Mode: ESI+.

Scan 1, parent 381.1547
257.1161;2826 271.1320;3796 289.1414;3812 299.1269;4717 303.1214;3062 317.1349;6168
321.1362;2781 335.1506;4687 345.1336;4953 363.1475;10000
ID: Mass differences fit 2 H2O to 345.1336. Elutes at 247 s.

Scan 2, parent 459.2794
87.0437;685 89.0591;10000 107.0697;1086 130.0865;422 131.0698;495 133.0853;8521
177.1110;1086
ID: Likely decaethylene glycol, OCCOCCOCCOCCOCCOCCOCCOCCOCCOCCO (C20H42O11, [M+H]+). Class: Organooxygen compounds. Estimated probability 0.71. Elutes at 220 s.
Annotated peaks: 177.1110 C8H17O4+ (piece *CCOCCOCCOCCO); 133.0853 C6H13O3+ (piece *CCOCCOCCO); 131.0698 C6H11O3+; 107.0697 C4H11O3+ (piece *OCCOCCO); 89.0591 C4H9O2+ (piece *CCOCCO); 87.0437 C4H7O2+
Chance of each structure for C20H42O11 [M+H]+: decaethylene glycol, OCCOCCOCCOCCOCCOCCOCCOCCOCCOCCO (0.71); none of these (0.29)

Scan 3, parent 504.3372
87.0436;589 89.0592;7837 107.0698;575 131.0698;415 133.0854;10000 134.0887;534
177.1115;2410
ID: [M+NH4]+ of C22H46O11; best candidate, uncertain: CCOCCOCCOCCOCCOCCOCCOCCOCCOCCOCCO. Class: Organooxygen compounds. Estimated probability 0.64. Elutes at 221 s.
Annotated peaks: 177.1115 C8H17O4+; 133.0854 C6H13O3+; 131.0698 C6H11O3+; 107.0698 C4H11O3+; 89.0592 C4H9O2+; 87.0436 C4H7O2+
Chance of each structure for C22H46O11 [M+NH4]+: CCOCCOCCOCCOCCOCCOCCOCCOCCOCCOCCO (0.64); OCCOCCOCCOCCOCCCCOCCOCCOCCOCCOCCO (0.03); none of these (0.33)

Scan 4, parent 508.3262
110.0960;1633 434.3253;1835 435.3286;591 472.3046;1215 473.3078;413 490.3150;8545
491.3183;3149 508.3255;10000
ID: Ion C28H46NO7+, likely [M+H]+ of C28H45NO7; structure open. Estimated probability 0.82. Elutes at 326 s.
Annotated peaks: 508.3255 precursor; 490.3150 C28H44NO6+ (H2O lost); 472.3046 C28H42NO5+ (2 H2O lost); 434.3253 C26H44NO4+ (C2H2O3 lost); 110.0960 C7H12N+

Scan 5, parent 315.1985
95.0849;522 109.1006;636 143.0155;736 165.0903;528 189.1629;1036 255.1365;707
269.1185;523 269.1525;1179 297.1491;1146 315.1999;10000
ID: Fragments with one fitting formula: 109.1006 C8H13+, 95.0849 C7H11+. Elutes at 311 s.

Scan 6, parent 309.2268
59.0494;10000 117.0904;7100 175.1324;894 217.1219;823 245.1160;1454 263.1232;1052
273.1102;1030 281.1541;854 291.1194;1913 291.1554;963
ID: [M+H]+ of C15H32O6; best candidate, uncertain: PPG (5), CC(O)COC(C)COC(C)COC(C)COC(C)CO. Class: Organooxygen compounds. Estimated probability 0.52. Elutes at 302 s.
Annotated peaks: 175.1324 C9H19O3+; 117.0904 C6H13O2+; 59.0494 C3H7O+
Chance of each structure for C15H32O6 [M+H]+: PPG (5), CC(O)COC(C)COC(C)COC(C)COC(C)CO (0.52); CC(O)COC(C)COCC(C)OCC(C)OCC(C)O (0.08); CC(O)COCC(C)OC(C)COCC(C)OC(C)CO (0.03); none of these (0.37)

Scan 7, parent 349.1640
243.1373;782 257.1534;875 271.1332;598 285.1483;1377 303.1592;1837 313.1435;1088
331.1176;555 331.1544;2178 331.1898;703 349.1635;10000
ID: Ion C19H25O6+, likely [M+H]+ of C19H24O6; structure open. Elutes at 341 s.

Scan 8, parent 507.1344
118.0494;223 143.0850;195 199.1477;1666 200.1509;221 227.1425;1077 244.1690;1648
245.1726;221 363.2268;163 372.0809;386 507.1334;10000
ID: Fragments with one fitting formula: 143.0850 C11H11+, 118.0494 C4H8NO3+. Elutes at 242 s.

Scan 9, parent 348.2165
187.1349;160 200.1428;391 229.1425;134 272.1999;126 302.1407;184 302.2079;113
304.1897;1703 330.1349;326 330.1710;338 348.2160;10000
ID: Ion C20H30NO4+, likely [M+H]+ of C20H29NO4; structure open. Estimated probability 0.73. Elutes at 246 s.
Annotated peaks: 348.2160 precursor; 304.1897 C18H26NO3+ (C2H4O lost); 272.1999 C18H26NO+ (C2H4O3 lost); 229.1425 C12H21O4+; 200.1428 C14H18N+

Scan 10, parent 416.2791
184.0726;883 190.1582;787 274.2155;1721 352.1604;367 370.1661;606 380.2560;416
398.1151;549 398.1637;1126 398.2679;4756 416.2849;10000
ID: Mass differences fit H2O to 398.2679. Tentative formulas, best first: C25H38NO4+ (score 0.95, explains 47%). The first would be C25H37NO4 as [M+H]+. Under C25H38NO4+: fragment formulas: 398.2679 C25H36NO3+, 380.2560 C25H34NO2+, 274.2155 C18H28NO+, 190.1582 C13H20N+. Elutes at 282 s.

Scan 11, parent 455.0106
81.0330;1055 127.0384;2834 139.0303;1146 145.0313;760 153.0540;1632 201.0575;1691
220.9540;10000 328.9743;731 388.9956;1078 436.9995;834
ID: Tentative formulas, best first: C18H17O8P2S+ (score 0.54, explains 94%). Under C18H17O8P2S+: fragments: 436.9995 C18H15O7P2S+, 388.9956 C17H11O7P2+, 153.0540 C8H9O3+, 145.0313 C6H9O2S+, 127.0384 C6H7O3+, 81.0330 C5H5O+. Elutes at 274 s.

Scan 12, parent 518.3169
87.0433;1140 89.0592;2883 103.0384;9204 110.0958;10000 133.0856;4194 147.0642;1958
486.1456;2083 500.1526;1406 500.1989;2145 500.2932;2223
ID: The ion is C22H48NO12+. Class: Carboxylic acids and derivatives. This scan alone may not settle the call. Estimated probability 0.92. Elutes at 226 s.
Annotated peaks: 147.0642 C6H11O4+; 133.0856 C6H13O3+; 103.0384 C4H7O3+; 89.0592 C4H9O2+; 87.0433 C4H7O2+

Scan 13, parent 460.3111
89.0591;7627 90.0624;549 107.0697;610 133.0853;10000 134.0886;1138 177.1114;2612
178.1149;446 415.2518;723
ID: [M+NH4]+ of C20H42O10; best candidate, uncertain: PEG-10EO, CCOCCOCCOCCOCCOCCOCCOCCOCCOCCO. Class: Organooxygen compounds. Estimated probability 0.55. Elutes at 207 s.
Annotated peaks: 415.2518 C18H39O10+ (C2H7N lost); 177.1114 C8H17O4+; 133.0853 C6H13O3+; 107.0697 C4H11O3+; 89.0591 C4H9O2+
Chance of each structure for C20H42O10 [M+NH4]+: PEG-10EO, CCOCCOCCOCCOCCOCCOCCOCCOCCOCCO (0.55); none of these (0.45)

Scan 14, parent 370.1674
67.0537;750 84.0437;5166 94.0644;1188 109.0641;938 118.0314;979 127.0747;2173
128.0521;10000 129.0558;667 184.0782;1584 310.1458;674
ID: Ion C18H28NO5S+, likely [M+H]+ of C18H27NO5S; structure open. Estimated probability 0.84. Elutes at 318 s.
Annotated peaks: 310.1458 C16H24NO3S+ (C2H4O2 lost); 184.0782 C9H14NOS+; 128.0521 C6H10NS+; 127.0747 C7H11O2+; 118.0314 C4H8NOS+; 109.0641 C7H9O+; 94.0644 C6H8N+; 84.0437 C4H6NO+; 67.0537 C5H7+

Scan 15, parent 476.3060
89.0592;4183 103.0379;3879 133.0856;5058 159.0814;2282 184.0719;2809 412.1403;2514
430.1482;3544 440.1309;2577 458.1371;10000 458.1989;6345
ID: Tentative composition C20H46NO11+. Elutes at 209 s.

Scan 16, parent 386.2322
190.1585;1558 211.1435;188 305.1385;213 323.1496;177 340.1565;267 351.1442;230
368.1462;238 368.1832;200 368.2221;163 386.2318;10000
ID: Tentative composition C23H32NO4+. Elutes at 302 s.

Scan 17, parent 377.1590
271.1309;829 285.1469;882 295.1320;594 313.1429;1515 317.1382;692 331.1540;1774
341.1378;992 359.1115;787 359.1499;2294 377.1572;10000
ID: Ion C20H25O7+, likely [M+H]+ of C20H24O7; structure open. Estimated probability 0.75. Elutes at 270 s.
Annotated peaks: 377.1572 precursor; 341.1378 C20H21O5+ (2 H2O lost); 313.1429 C19H21O4+ (CH2O2 + H2O lost); 295.1320 C19H19O3+ (CH6O4 lost); 285.1469 C18H21O3+ (C2H4O4 lost); 271.1309 C17H19O3+

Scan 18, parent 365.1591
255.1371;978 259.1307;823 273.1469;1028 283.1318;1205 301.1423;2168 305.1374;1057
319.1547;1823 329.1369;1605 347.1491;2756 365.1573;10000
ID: Ion C19H25O7+, likely [M+H]+ of C19H24O7; structure open. Estimated probability 0.96. Elutes at 284 s.
Annotated peaks: 365.1573 precursor; 329.1369 C19H21O5+ (2 H2O lost); 305.1374 C17H21O5+ (C2H4O2 lost); 301.1423 C18H21O4+ (CH2O2 + H2O lost); 283.1318 C18H19O3+ (CH6O4 lost); 273.1469 C17H21O3+ (C2H4O4 lost); 255.1371 C17H19O2+

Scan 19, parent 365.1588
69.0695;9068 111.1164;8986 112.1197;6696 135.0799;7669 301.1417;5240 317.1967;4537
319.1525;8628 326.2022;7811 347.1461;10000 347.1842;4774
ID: Mass differences fit H2O to 347.1461, CH2O2 to 319.1525, CH2O2 + H2O to 301.1417. Fragments with one fitting formula: 135.0799 C9H11O+, 111.1164 C8H15+, 69.0695 C5H9+. Elutes at 323 s.

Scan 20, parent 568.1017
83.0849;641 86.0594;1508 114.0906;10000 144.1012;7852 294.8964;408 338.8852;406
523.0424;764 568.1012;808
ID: Fragments with one fitting formula: 144.1012 C7H14NO2+, 114.0906 C6H12NO+, 86.0594 C4H8NO+, 83.0849 C6H11+. Tentative formulas, best first: C15H27N3O18P+ (score 0.08, explains 88%). Elutes at 330 s.

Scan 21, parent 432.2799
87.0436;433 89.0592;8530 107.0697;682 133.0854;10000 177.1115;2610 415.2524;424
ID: Likely Nonaethylene glycol, OCCOCCOCCOCCOCCOCCOCCOCCOCCO (C18H38O10, [M+NH4]+). Class: Organooxygen compounds. Estimated probability 0.88. Elutes at 207 s.
Annotated peaks: 415.2524 C18H39O10+ (NH3 lost); 177.1115 C8H17O4+ (piece *CCOCCOCCOCCO); 133.0854 C6H13O3+ (piece *CCOCCOCCO); 107.0697 C4H11O3+ (piece *OCCOCCO); 89.0592 C4H9O2+ (piece *CCOCCO); 87.0436 C4H7O2+
Chance of each structure for C18H38O10 [M+NH4]+: Nonaethylene glycol, OCCOCCOCCOCCOCCOCCOCCOCCOCCO (0.88); none of these (0.12)

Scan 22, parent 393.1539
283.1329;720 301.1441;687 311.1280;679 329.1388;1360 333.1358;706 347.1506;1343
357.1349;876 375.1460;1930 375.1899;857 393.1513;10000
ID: The ion is C20H25O8+. This scan alone may not settle the call. Elutes at 262 s.

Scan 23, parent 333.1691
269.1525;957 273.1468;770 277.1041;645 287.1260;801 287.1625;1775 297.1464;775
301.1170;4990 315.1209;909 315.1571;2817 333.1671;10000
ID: Ion C19H25O5+, likely [M+H]+ of C19H24O5; structure open. Estimated probability 0.84. Elutes at 334 s.
Annotated peaks: 333.1671 precursor; 315.1571 C19H23O4+ (H2O lost); 297.1464 C19H21O3+ (2 H2O lost); 287.1625 C18H23O3+ (CH2O2 lost); 287.1260 C17H19O4+ (C2H6O lost); 273.1468 C17H21O3+ (C2H4O2 lost); 269.1525 C18H21O2+ (CH2O2 + H2O lost)

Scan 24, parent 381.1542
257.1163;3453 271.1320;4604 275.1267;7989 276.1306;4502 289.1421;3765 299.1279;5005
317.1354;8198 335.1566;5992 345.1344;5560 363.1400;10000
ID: Not annotated. Elutes at 263 s.

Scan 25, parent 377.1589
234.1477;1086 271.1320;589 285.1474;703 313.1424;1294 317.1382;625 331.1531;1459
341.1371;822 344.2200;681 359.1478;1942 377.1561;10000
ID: Ion C20H25O7+, likely [M+H]+ of C20H24O7; structure open. Estimated probability 0.74. Elutes at 306 s.
Annotated peaks: 377.1561 precursor; 359.1478 C20H23O6+ (H2O lost); 341.1371 C20H21O5+ (2 H2O lost); 331.1531 C19H23O5+ (CH2O2 lost); 313.1424 C19H21O4+ (CH2O2 + H2O lost); 285.1474 C18H21O3+ (C2H4O4 lost); 271.1320 C17H19O3+

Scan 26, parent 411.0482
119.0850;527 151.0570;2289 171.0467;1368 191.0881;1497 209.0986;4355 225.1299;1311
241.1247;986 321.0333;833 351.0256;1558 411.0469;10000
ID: Mass differences fit C2H4O2 to 351.0256. Fragments with one fitting formula: 119.0850 C9H11+. Tentative formulas, best first: C16H20BrN4O2S+ (score 0.24, explains 87%); C19H20ClO4S2+ (score 0.08, explains 87%). Elutes at 281 s.

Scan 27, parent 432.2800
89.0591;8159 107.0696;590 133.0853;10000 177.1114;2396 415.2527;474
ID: Likely Nonaethylene glycol, OCCOCCOCCOCCOCCOCCOCCOCCOCCO (C18H38O10, [M+NH4]+). Class: Organooxygen compounds. Estimated probability 0.88. Elutes at 208 s.
Annotated peaks: 415.2527 C18H39O10+ (NH3 lost); 177.1114 C8H17O4+ (piece *CCOCCOCCOCCO); 133.0853 C6H13O3+ (piece *CCOCCOCCO); 107.0696 C4H11O3+ (piece *OCCOCCO); 89.0591 C4H9O2+ (piece *CCOCCO)
Chance of each structure for C18H38O10 [M+NH4]+: Nonaethylene glycol, OCCOCCOCCOCCOCCOCCOCCOCCOCCO (0.88); none of these (0.12)

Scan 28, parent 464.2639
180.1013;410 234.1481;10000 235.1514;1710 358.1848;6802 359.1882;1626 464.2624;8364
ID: Tentative composition C25H38NO7+. Estimated probability 0.54. Elutes at 278 s.
Annotated peaks: 464.2624 precursor; 358.1848 C17H28NO7+; 234.1481 C14H20NO2+; 180.1013 C10H14NO2+

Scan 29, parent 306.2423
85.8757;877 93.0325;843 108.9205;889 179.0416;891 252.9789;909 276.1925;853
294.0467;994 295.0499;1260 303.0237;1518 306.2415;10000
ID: Tentative composition C19H32NO2+. Elutes at 333 s.

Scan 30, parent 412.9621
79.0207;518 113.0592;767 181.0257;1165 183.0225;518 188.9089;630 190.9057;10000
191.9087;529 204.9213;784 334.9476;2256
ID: Reads as inorganic or metal-containing ion. Estimated probability 0.80. Elutes at 342 s.

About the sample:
Source given for the study: environmental samples
Acquired on: LTQ Orbitrap Elite
Sample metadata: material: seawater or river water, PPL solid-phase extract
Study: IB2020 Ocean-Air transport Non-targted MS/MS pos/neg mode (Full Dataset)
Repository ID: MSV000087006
